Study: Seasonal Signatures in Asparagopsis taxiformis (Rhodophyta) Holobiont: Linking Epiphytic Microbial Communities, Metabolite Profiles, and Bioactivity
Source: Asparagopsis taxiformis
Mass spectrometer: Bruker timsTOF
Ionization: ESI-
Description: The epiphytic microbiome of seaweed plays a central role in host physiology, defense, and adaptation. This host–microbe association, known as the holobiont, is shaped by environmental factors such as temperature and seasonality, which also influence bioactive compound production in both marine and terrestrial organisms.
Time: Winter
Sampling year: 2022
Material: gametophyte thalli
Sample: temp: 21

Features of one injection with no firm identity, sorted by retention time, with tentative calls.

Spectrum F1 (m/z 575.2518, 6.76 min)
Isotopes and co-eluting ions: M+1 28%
strong (>30%): 299.0447 [C9H15O9S-]
medium (5-30%): 227.2078 300.0487 339.0361 [C9H16NaO10S-]
Interpretation: Probably SQMG 16:1, C25H46O11S, as [M+Na-2H]-. Another ion of the same compound would help confirm this. Estimated probability 0.77.

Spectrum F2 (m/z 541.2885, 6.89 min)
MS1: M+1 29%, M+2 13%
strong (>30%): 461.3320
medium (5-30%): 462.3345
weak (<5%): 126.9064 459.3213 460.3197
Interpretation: Tentative formulas, best first: C26H45N4O4S2- (score 0.76, explains 81%). The first would be C26H46N4O4S2 as [M-H]-. Assuming C26H45N4O4S2-: peaks explained: 461.3320 C26H45N4OS-, 460.3197 C26H42N3O4-. Losses from the precursor: SO3 to 461.3320.

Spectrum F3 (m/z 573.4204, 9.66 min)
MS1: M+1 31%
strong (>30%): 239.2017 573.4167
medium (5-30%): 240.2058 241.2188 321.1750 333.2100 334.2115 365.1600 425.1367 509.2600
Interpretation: Tentative formulas, best first: C32H61O6S- (score 0.13, explains 46%).

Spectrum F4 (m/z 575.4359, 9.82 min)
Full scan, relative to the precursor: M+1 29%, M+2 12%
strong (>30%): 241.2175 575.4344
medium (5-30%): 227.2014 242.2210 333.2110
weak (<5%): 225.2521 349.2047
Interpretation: Tentative formulas, best first: C32H63O6S- (score 0.17, explains 77%).
